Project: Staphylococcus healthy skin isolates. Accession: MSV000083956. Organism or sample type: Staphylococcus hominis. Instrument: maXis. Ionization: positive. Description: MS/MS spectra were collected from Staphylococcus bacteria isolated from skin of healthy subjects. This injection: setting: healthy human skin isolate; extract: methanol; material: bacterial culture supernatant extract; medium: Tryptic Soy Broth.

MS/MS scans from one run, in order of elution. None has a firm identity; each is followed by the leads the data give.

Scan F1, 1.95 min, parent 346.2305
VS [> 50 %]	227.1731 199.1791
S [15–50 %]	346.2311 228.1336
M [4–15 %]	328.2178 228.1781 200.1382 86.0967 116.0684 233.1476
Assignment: Best ion formula, uncertain: C16H32N3O5+. A better scan would help confirm this. Confidence 0.74.
Ranked candidates for C16H31N3O5 [M+H]+: 0.09 Ile-Ile-Thr, CCC(C)C(N)C(=O)NC(C(=O)NC(C(=O)O)C(C)O)C(C)CC; 0.06 Leu-Leu-Thr, CC(C)CC(N)C(=O)NC(CC(C)C)C(=O)NC(C(=O)O)C(C)O; 0.05 Ile-Leu-Thr, CCC(C)C(N)C(=O)NC(CC(C)C)C(=O)NC(C(=O)O)C(C)O; 0.03 Leu-Ile-Thr, CCC(C)C(NC(=O)C(N)CC(C)C)C(=O)NC(C(=O)O)C(C)O; 0.77 none of these
Peak formulas, by exact mass: 86.0967 = C5H12N+; 199.1791 = C11H23N2O+; 200.1382 = C9H18N3O2+; 227.1731 = C12H23N2O2+; 228.1336 = C10H18N3O3+; 233.1476 = C10H21N2O4+; 346.2311 = C16H32N3O5+ precursor

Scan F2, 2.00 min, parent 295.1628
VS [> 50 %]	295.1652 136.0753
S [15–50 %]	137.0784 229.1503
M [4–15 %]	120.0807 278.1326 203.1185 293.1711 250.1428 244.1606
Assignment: C15H23N2O4+; most likely C15H22N2O4 as [M+H]+. No structure assigned. Likely class: Carboxylic acids and derivatives. Confidence 0.83.
Peak formulas, by exact mass: 120.0807 = C8H10N+; 136.0753 = C8H10NO+; 203.1185 = C12H15N2O+; 250.1428 = C14H20NO3+; 295.1652 = C15H23N2O4+ precursor

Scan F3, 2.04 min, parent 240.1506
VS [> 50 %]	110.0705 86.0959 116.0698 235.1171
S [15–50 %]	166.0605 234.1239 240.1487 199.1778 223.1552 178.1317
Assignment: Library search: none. No confident formula. By mass alone: 86.0959 C5H12N+. Commonly read as 86.0959 (leucine or isoleucine immonium), though other structures fit.

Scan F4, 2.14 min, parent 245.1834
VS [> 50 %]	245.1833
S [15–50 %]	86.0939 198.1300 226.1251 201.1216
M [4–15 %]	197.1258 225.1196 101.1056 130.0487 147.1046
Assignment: Ion formula C12H25N2O3+; adduct and structure open. A better scan would help confirm this.

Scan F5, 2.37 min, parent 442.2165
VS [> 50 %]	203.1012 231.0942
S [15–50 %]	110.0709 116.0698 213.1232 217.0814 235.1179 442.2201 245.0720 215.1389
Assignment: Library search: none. No confident formula. By mass alone: 116.0698 C5H10NO2+.

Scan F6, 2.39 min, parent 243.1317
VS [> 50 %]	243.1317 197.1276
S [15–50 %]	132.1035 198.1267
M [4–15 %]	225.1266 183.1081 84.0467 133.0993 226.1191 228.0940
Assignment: [M+H]+ of C11H18N2O4; a weak lead is Pyroglutamylleucine, CC(C)CC(NC(=O)C1CCC(=O)N1)C(=O)O or something close to it. Likely class: Carboxylic acids and derivatives. Confidence 0.51.
Ranked candidates for C11H18N2O4 [M+H]+: 0.43 Pyroglutamylleucine, CC(C)CC(NC(=O)C1CCC(=O)N1)C(=O)O; 0.09 PyroglutamylIsoleucine, CCC(C)C(NC(=O)C1CCC(=O)N1)C(=O)O; 0.48 none of these
Peak formulas, by exact mass: 132.1035 = C6H14NO2+; 133.0993 = C10H13+; 197.1276 = C10H17N2O2+; 243.1317 = C11H19N2O4+ precursor

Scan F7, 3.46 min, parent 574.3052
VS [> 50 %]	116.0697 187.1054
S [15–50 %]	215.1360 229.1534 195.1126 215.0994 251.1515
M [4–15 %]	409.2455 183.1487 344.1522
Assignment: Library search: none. No confident formula. By mass alone: 116.0697 C5H10NO2+.

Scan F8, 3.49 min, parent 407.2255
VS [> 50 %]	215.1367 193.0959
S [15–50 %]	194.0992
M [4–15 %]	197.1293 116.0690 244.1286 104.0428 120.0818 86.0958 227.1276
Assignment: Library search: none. No confident formula. By mass alone: 116.0690 C5H10NO2+, 86.0958 C5H12N+.

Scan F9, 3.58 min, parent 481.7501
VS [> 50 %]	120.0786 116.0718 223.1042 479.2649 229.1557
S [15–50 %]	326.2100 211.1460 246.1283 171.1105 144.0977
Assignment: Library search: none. No confident formula. By mass alone: 116.0718 C5H10NO2+.

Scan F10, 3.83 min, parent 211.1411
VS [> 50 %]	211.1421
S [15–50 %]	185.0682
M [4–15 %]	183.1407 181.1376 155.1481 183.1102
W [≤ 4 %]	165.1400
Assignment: Best ion formula, uncertain: C11H19N2O2+. A better scan would help confirm this.

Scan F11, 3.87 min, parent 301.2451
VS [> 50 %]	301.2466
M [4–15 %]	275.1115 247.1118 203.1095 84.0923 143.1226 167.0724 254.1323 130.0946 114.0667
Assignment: Best ion formula, uncertain: C16H33N2O3+. A better scan would help confirm this.

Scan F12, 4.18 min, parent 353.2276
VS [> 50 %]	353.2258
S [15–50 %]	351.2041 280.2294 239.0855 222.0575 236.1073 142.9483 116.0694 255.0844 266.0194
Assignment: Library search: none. No confident formula. By mass alone: 116.0694 C5H10NO2+.

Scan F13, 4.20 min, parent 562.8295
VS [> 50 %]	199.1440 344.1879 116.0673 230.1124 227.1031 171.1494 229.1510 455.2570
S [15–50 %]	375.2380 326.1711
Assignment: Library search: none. No confident formula.

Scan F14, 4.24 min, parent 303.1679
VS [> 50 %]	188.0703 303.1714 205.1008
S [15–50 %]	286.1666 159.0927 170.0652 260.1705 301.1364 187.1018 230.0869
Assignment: C17H23N2O3+; most likely C17H22N2O3 as [M+H]+. No structure assigned. Confidence 0.77.
Ranked candidates for C17H22N2O3 [M+H]+: 0.15 2-(hexanoylamino)-3-(1H-indol-3-yl)propanoic acid, CCCCCC(=O)NC(Cc1c[nH]c2ccccc12)C(=O)O (in silico); 0.85 none of these
Peak formulas, by exact mass: 159.0927 = C10H11N2+; 188.0703 = C11H10NO2+; 205.1008 = C16H13+; 303.1714 = C17H23N2O3+ precursor

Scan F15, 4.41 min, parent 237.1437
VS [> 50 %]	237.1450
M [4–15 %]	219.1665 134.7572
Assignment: Best ion formula, uncertain: C12H22NaO3+. Another ion of the same compound would help confirm this.
